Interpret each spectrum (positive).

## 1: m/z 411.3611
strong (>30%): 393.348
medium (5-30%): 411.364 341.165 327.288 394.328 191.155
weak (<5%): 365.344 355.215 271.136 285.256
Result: Best ion formula, uncertain: C29H47O+. Eluted at 645 s.

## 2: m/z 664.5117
strong (>30%): 551.414 [C32H57NO6+•] 646.586 565.430 [C33H59NO6+•] 608.417
medium (5-30%): 550.464 [C30H64NO7+ (C9H6 lost)] 231.216 645.775 533.436 [C37H57O2+ (C2H13NO5 lost)] 434.375 [C28H50O3+•] 647.533
Result: Best ion formula, uncertain: C39H70NO7+. This scan alone may not settle the call. Confidence 0.76. Eluted at 645 s.

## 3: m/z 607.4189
strong (>30%): 589.409 [C35H57O7+ (H2O lost)]
medium (5-30%): 549.465 590.430 551.469
weak (<5%): 531.542 539.421 563.302 571.512 535.169 575.578
Result: Best ion formula, uncertain: C35H59O8+. Confidence 0.78. Eluted at 647 s.

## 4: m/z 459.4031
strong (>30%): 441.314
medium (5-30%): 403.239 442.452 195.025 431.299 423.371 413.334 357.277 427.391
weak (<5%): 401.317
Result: Best ion formula, uncertain: C27H55O5+. This scan alone may not settle the call. Some main peaks are unassigned, so the spectrum may be mixed. Eluted at 647 s.

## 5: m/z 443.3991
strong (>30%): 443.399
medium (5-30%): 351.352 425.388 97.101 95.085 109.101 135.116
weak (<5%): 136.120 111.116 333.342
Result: Best ion formula, uncertain: C27H53O4+. What was isolated is the M+2 isotope of that ion. Confidence 0.75. Eluted at 649 s.

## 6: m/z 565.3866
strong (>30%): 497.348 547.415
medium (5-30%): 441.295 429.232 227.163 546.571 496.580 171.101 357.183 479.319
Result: Best ion formula, uncertain: C36H53O5+. This scan alone may not settle the call. Some main peaks are unassigned, so the spectrum may be mixed. Eluted at 651 s.

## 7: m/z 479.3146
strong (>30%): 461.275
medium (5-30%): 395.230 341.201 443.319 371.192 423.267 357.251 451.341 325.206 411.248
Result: Best ion formula, uncertain: C31H43O4+. This ion alone may not settle the call. Some main peaks are unassigned, so the spectrum may be mixed. Eluted at 653 s.

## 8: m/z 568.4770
strong (>30%): 133.086
medium (5-30%): 177.112 97.101 [C7H13+] 327.201 [C14H31O8+] 117.091 [C6H13O2+] 111.116 [C8H15+]
weak (<5%): 283.174 221.138 313.309 239.148
Result: [M+NH4]+ of C30H62O8; a weak lead is CCCCCCCCCCCCCCCCOCCOCCOCCOCCOCCOCCOCCO or something close to it. Confidence 0.64. Eluted at 655 s.
Ranked candidates for C30H62O8 [M+NH4]+: CCCCCCCCCCCCCCCCOCCOCCOCCOCCOCCOCCOCCO: 0.64; none of these: 0.36

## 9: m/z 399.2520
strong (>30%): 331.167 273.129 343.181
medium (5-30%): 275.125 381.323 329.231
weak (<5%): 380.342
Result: Ion formula C25H35O4+; adduct and structure open. This scan alone may not settle the call. Some main peaks are unassigned, so the spectrum may be mixed. Eluted at 655 s.

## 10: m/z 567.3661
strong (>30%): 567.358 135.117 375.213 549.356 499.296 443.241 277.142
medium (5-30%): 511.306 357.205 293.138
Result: Mass differences fit H2O to 549.356. Fragments with one fitting formula: 135.117 C10H15+. Eluted at 657 s.

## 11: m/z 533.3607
strong (>30%): 341.174 [C21H25O4+ (C14H24 lost)] 465.300 [C30H41O4+ (C5H8 lost)] 277.143 [C16H21O4+] 255.021
medium (5-30%): 409.237 [C26H33O4+ (C9H16 lost)] 339.195 [C22H27O3+ (C13H22O lost)] 397.237 [C25H33O4+ (C10H16 lost)] 533.365 [C35H49O4+ (precursor)] 221.081 [C12H13O4+] 177.054 [C10H9O3+]
Result: Best ion formula, uncertain: C35H49O4+. Confidence 0.87. Eluted at 658 s.

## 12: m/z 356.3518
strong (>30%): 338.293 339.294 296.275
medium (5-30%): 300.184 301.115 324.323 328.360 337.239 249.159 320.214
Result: Best ion formula, uncertain: C22H46NO2+. Eluted at 661 s.

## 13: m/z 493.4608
strong (>30%): 475.450 [C32H59O2+ (H2O lost)] 457.440 [C32H57O+ (2 H2O lost)]
medium (5-30%): 95.085 [C7H11+] 109.101 [C8H13+] 123.117 [C9H15+] 439.429 [C32H55+ (3 H2O lost)] 97.101 [C7H13+] 135.117 [C10H15+] 121.101 [C9H13+] 111.116 [C8H15+]
Result: Tentatively the lipid FA 32:2;O (C32H60O3, [M+H]+). Confidence 0.80. Eluted at 663 s.

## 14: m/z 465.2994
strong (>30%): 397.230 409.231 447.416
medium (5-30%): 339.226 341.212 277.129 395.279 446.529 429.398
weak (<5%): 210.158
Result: Best ion formula, uncertain: C30H41O4+. This scan alone may not settle the call. Some main peaks are unassigned, so the spectrum may be mixed. Eluted at 663 s.

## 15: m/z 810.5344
strong (>30%): 181.122 [C11H17O2+] 199.132 [C11H19O3+]
medium (5-30%): 125.096 [C8H13O+] 143.070 [C7H11O3+] 810.532 [C44H76NO12+ (precursor)] 397.258 [C22H37O6+] 107.085 [C8H11+]
weak (<5%): 135.117 163.111 379.247
Result: [M+NH4]+ of C44H72O12; a weak lead is CCC1CC2CCC(O2)C(C)C(=O)OC(C(C)C)CC2CCC(O2)C(C)C(=O)OC(CC)CC2CCC(O2)C(C)C(=O)OC(C)CC2CCC(O2)C(C)C(=O)O1 or something close to it. Confidence 0.53. Eluted at 664 s.
Ranked candidates for C44H72O12 [M+NH4]+: Tetranactin, CCC1CC2CCC(O2)C(C)C(=O)OC(CC)CC2CCC(O2)C(C)C(=O)OC(CC)CC2CCC(O2)C(C)C(=O)OC(CC)CC2CCC(O2)C(C)C(=O)O1: 0.30; CCC1CC2CCC(O2)C(C)C(=O)OC(C(C)C)CC2CCC(O2)C(C)C(=O)OC(CC)CC2CCC(O2)C(C)C(=O)OC(C)CC2CCC(O2)C(C)C(=O)O1: 0.15; CCC1CC2CCC(O2)C(C)C(=O)OC(C)CC2CCC(O2)C(C)C(=O)OC(C(C)C)CC2CCC(O2)C(C)C(=O)OC(CC)CC2CCC(O2)C(C)C(=O)O1: 0.10; none of these: 0.45

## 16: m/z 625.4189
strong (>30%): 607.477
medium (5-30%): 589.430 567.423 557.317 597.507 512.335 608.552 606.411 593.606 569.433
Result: Best ion formula, uncertain: C37H57N2O6+. This scan alone may not settle the call. Some main peaks are unassigned, so the spectrum may be mixed. Eluted at 665 s.

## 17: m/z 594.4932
strong (>30%): 133.086
medium (5-30%): 97.101 [C7H13+] 177.112 111.116 [C8H15+] 95.085 [C7H11+] 109.101 [C8H13+] 123.117 [C9H15+] 327.201 [C14H31O8+] 125.132 [C9H17+]
weak (<5%): 117.091 [C6H13O2+]
Result: [M+NH4]+ of C32H64O8; a weak lead is CCCCCCCCC=CCCCCCCCCOCCOCCOCCOCCOCCOCCOCCO or something close to it. Confidence 0.58. Eluted at 666 s.
Ranked candidates for C32H64O8 [M+NH4]+: CCCCCCCCC=CCCCCCCCCOCCOCCOCCOCCOCCOCCOCCO: 0.58; none of these: 0.42

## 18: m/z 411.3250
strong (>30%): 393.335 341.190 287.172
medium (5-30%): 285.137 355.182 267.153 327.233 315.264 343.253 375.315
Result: Best ion formula, uncertain: C28H43O2+. This scan alone may not settle the call. Some main peaks are unassigned, so the spectrum may be mixed. Eluted at 671 s.

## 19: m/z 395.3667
strong (>30%): 395.366 [C29H47+ (precursor)]
medium (5-30%): 159.117 [C12H15+] 145.101 [C11H13+] 147.117 [C11H15+] 133.101 [C10H13+]
weak (<5%): 173.132 [C13H17+] 95.085 [C7H11+] 109.101 [C8H13+] 161.132 [C12H17+] 255.210 [C19H27+ (C10H20 lost)]
Result: Best ion formula, uncertain: C29H47+. Likely class: Steroids and steroid derivatives. Confidence 0.88. Eluted at 673 s.
Ranked candidates: Ikshusterol, CCC(CCC(C)C1CCC2C3C(O)C=C4CC(O)CCC4(C)C3CCC12C)C(C)C as [M+H-2H2O]+: 0.19; Stigmast-4-ene-3,6-diol, CCC(CCC(C)C1CCC2C3CC(O)C4=CC(O)CCC4(C)C3CCC12C)C(C)C as [M+H-2H2O]+: 0.04; CCC(CCC(C)C1CCC2C3C=CC4=CC=CCC4(C)C3CCC12C)C(C)C as [M+H]+: 0.04; none of these: 0.73

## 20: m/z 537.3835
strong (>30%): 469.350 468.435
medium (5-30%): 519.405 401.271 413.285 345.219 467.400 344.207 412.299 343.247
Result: Best ion formula, uncertain: C35H51O4+. What was isolated is the M+2 isotope of that ion. Eluted at 674 s.

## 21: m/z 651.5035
strong (>30%): 421.342 [C25H45N2O3+] 393.347 [C24H45N2O2+]
medium (5-30%): 231.170 [C11H23N2O3+] 199.180 [C11H23N2O+] 185.165 [C10H21N2O+] 227.175 [C12H23N2O2+] 439.353 [C25H47N2O4+]
weak (<5%): 651.501 [C36H67N4O6+ (precursor)] 326.269 [C19H36NO3+] 308.258 [C19H34NO2+]
Result: Best ion formula, uncertain: C36H67N4O6+. Confidence 0.64. Eluted at 675 s.

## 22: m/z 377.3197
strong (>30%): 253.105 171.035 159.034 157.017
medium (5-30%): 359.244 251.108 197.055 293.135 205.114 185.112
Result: Best ion formula, uncertain: C28H41+. This scan alone may not settle the call. Some main peaks are unassigned, so the spectrum may be mixed. Eluted at 676 s.

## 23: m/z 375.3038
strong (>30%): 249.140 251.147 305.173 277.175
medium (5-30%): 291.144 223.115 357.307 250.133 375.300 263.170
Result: Ion formula C28H39+; adduct and structure open. This scan alone may not settle the call. Some main peaks are unassigned, so the spectrum may be mixed. Eluted at 678 s.

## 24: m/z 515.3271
strong (>30%): 403.203 [C23H32O4P+ (C8H16 lost)] 459.265 [C27H40O4P+ (C4H8 lost)]
medium (5-30%): 347.140 [C19H24O4P+ (C12H24 lost)] 515.326 [C31H48O4P+ (precursor)]
Result: C31H48O4P+; most likely C31H47O4P as [M+H]+. No structure assigned. Confidence 0.85. Eluted at 678 s.

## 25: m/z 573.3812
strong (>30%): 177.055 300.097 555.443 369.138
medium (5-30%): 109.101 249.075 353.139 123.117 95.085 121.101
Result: Fragments with one fitting formula: 123.117 C9H15+, 121.101 C9H13+, 109.101 C8H13+, 95.085 C7H11+. Eluted at 680 s.

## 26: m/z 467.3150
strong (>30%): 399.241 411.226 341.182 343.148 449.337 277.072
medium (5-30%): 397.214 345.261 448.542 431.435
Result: Best ion formula, uncertain: C30H43O4+. This scan alone may not settle the call. Some main peaks are unassigned, so the spectrum may be mixed. Eluted at 682 s.

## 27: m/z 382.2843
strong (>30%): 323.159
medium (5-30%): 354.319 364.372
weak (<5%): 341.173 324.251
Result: Best ion formula, uncertain: C24H36N3O+. This scan alone may not settle the call. Some main peaks are unassigned, so the spectrum may be mixed. Eluted at 684 s.

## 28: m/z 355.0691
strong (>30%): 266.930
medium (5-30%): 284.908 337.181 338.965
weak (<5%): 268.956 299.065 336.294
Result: Likely siloxane background ion. This scan alone may not settle the call. Confidence 0.93. Eluted at 688 s.

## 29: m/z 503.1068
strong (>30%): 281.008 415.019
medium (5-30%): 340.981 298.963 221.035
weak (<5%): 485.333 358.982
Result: Likely siloxane background ion. This scan alone may not settle the call. Confidence 0.93. Eluted at 688 s.

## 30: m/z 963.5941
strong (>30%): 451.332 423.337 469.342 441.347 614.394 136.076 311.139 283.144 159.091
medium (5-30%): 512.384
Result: Fragments with one fitting formula: 159.091 C10H11N2+, 136.076 C8H10NO+. Eluted at 691 s.

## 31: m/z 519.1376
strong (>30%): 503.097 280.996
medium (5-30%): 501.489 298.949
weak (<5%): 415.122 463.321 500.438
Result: Likely siloxane background ion. This scan alone may not settle the call. Confidence 0.93. Eluted at 693 s.

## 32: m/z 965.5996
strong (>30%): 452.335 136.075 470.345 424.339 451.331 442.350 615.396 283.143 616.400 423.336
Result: Fragments with one fitting formula: 136.075 C8H10NO+. Eluted at 693 s.

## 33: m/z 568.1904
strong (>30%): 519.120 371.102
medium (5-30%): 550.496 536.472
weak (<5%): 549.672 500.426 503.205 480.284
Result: Likely siloxane background ion. This scan alone may not settle the call. Confidence 0.93. Eluted at 695 s.

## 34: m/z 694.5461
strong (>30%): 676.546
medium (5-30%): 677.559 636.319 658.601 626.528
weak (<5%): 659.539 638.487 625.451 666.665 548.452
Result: Likely inorganic or metal-containing ion. Confidence 0.65. Eluted at 697 s.

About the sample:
Source given for the study: soil microbial community
Mass spectrometer: LTQ Orbitrap Velos Pro
This injection: method: LC-MS/MS positive mode, reversed-phase lipidomics; time: 30 min after wet-up; material: arid grassland soil; treatment: rewetting with water to 19% gravimetric water
Data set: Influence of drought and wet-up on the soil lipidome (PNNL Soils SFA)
Keywords: soil lipidomics, drought, wet-up
